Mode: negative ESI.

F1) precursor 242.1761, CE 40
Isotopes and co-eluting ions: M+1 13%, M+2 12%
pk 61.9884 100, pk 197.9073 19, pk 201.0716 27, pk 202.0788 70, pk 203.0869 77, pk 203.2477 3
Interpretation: Ion formula probably C13H24NO3-. Much of the strong signal is not assigned to this ion. RT = 9.3 min

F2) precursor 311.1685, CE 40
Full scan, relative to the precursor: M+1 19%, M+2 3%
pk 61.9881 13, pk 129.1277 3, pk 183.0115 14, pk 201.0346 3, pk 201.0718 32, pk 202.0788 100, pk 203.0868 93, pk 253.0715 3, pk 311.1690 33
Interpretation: Ion formula probably C17H27O3S-. Much of the strong signal is not assigned to this ion. RT = 9.3 min

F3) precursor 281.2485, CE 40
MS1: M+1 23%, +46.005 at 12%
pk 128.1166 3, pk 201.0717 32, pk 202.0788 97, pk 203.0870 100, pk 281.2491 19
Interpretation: Ion formula C18H33O2-; adduct and structure open. Much of the strong signal is not assigned to this ion. RT = 9.3 min

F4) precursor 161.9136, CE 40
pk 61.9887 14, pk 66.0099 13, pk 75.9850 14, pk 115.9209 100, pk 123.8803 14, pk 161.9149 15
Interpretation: Likely inorganic or metal-containing ion. RT = 9.3 min

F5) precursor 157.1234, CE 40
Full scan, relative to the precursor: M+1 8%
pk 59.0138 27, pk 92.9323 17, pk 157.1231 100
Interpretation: Ion formula C9H17O2-; adduct and structure open. A better scan would help confirm this. RT = 9.3 min.
Peak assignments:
  59.0138 = C2H3O2- loss of C7H14
  157.1231 = C9H17O2- precursor
Candidates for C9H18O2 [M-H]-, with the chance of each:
  Heptyl acetate, CCCCCCCOC(C)=O (20%)
  not listed (80%)

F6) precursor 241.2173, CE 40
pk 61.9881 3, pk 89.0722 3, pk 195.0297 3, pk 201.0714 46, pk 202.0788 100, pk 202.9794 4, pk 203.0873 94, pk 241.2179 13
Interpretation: Ion formula C15H29O2-; adduct and structure open. Much of the strong signal is not assigned to this ion. The spectrum may be mixed. RT = 9.3 min

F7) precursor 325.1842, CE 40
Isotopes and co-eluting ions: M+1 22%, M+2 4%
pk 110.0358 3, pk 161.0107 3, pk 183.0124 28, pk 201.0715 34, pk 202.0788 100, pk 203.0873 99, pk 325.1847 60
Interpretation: Candidate ion formulas, none certain: C19H22FN4-, score 0.38. RT = 9.3 min

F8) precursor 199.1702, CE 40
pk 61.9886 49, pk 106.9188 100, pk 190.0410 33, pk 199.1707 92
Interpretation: Ion formula probably C12H23O2-. Much of the strong signal is not assigned to this ion. The spectrum may be mixed. RT = 9.3 min

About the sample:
Instrument: Thermo Orbitrap Exploris 120
Preparation in this study: 25 mg colon homogenized in 80% methanol, extracted at -20°C, dried, reconstituted; HILIC (Atlantis BEH Z-HILIC) LC-MS on Orbitrap Exploris 120, negative ESI, m/z 70-1050; pooled QC.
Study design: Intestinal epithelial cell-specific TIGAR knockout mice were compared with floxed control mice to test whether accumulation of 6-phosphogluconate and lactate seen in TIGAR-knockout cells is conserved in vivo. Colon tissue from three mice per genotype was analysed by untargeted metabolomics.
Run type: pooled QC
Method: QC scan range m/z 150-400
Run details: chromatography: HILIC; Atlantis Premier BEH Z-HILIC Column (2.1 × 100 mm, 1.7 μm); material: Colon
Dataset: Untargeted metabolomics of the colon tissues from TIGARf/f mice and TIGARf/fVil1-Cre mice
